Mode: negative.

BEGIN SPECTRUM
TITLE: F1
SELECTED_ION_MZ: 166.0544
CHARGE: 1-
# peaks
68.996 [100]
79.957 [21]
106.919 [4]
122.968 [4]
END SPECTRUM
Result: Best ion formula, uncertain: C5H12NO3S-. A better scan would help confirm this. Some main peaks are unassigned, so the spectrum may be mixed. Elutes at 1370 s. Energy setting: 40.

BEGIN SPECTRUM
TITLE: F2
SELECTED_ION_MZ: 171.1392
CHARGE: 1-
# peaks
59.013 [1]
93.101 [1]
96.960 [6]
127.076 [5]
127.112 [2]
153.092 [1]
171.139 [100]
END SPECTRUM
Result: C10H19O2-; most likely C10H20O2 as [M-H]-. No structure assigned. Estimated probability 0.98. Elutes at 1370 s. Energy setting: 40.
Annotated peaks: 171.139 = precursor | 127.112 = C8H15O- (C2H4O lost) | 127.076 = C7H11O2- (C3H8 lost) | 59.013 = C2H3O2-

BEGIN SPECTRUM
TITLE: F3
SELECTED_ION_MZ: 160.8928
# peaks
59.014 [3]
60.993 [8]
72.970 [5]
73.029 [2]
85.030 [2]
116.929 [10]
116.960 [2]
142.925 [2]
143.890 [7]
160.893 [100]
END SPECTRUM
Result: No confident match or formula. Elutes at 1370 s. Energy setting: 40.

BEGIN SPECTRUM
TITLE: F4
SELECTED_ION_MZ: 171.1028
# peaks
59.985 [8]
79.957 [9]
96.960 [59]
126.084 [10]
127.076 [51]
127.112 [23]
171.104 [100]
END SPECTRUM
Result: The ion is C9H15O3-. Estimated probability 0.99. The spectrum may be mixed. Elutes at 1370 s. Energy setting: 40.
Annotated peaks: 171.104 = precursor | 127.112 = C8H15O- (CO2 lost) | 127.076 = C7H11O2- (C2H4O lost)

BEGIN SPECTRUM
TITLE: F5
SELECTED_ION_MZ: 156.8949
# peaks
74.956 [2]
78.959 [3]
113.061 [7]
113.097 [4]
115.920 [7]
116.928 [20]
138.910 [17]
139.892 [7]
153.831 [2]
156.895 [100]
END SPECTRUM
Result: Reads as inorganic or metal-containing ion. Estimated probability 0.80. The spectrum may be mixed. Elutes at 1371 s. Energy setting: 40.

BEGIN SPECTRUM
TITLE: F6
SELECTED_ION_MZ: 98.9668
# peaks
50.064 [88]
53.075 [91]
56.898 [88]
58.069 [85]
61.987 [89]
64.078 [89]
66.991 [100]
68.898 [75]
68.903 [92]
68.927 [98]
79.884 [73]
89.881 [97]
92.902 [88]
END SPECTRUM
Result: Reads as inorganic or metal-containing ion. Estimated probability 0.65. Elutes at 1371 s. Energy setting: 40.

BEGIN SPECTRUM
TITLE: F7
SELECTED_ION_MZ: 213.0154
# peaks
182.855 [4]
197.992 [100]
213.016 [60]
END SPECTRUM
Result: C7H5N2O6-; most likely C7H6N2O6 as [M-H]-. No structure assigned. Class: Phenols. Estimated probability 0.86. Elutes at 1372 s. Energy setting: 40.

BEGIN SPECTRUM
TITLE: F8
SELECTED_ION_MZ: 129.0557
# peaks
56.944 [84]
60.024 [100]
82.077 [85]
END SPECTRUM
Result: Best ion formula, uncertain: C6H9O3-. The spectrum may be mixed. Elutes at 1372 s. Energy setting: 40.

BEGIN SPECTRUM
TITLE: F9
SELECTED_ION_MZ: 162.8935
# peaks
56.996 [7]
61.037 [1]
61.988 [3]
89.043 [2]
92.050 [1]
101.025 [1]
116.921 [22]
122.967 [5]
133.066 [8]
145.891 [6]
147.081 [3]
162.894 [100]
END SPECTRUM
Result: No annotation. The spectrum may be mixed. Elutes at 1373 s. Energy setting: 40.

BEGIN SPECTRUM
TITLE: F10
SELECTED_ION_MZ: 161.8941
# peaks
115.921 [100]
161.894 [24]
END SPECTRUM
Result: Reads as inorganic or metal-containing ion. Estimated probability 0.80. The spectrum may be mixed. Elutes at 1373 s. Energy setting: 40.

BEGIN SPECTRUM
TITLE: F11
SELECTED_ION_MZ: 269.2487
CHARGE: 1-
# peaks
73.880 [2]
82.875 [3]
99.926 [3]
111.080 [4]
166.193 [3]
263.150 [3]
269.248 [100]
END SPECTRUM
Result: Best ion formula, uncertain: C17H33O2-. Elutes at 1375 s. Energy setting: 40.

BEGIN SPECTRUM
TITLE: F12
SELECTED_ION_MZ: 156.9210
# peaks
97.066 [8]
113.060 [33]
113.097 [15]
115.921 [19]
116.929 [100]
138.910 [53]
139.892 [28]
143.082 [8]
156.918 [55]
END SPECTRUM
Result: Reads as inorganic or metal-containing ion. Estimated probability 0.80. The spectrum may be mixed. Elutes at 1375 s. Energy setting: 40.

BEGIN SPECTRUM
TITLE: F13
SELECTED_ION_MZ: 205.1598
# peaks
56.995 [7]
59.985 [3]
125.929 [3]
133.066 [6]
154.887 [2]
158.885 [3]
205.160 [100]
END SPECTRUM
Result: The ion is C14H21O-. A better scan would help confirm this. Elutes at 1376 s. Energy setting: 40.

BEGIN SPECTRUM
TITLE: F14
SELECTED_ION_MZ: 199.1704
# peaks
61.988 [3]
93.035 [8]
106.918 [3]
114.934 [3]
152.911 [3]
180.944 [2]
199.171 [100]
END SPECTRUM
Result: Best ion formula, uncertain: C12H23O2-. Elutes at 1377 s. Energy setting: 40.

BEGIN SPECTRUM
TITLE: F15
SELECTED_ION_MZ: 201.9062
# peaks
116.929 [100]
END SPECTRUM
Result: Reads as inorganic or metal-containing ion. Estimated probability 0.65. Elutes at 1378 s. Energy setting: 40.

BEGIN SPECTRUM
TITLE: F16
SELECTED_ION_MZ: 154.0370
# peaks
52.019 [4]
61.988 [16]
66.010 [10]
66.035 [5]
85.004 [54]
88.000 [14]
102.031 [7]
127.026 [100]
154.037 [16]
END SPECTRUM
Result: Precursor loses HCN to 127.026. The spectrum may be mixed. Elutes at 1378 s. Energy setting: 40.

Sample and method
Mass spectrometer: Thermo Q Exactive HF-X Orbitrap
Run type: pooled QC
Method: negative ion data-dependent MS/MS
This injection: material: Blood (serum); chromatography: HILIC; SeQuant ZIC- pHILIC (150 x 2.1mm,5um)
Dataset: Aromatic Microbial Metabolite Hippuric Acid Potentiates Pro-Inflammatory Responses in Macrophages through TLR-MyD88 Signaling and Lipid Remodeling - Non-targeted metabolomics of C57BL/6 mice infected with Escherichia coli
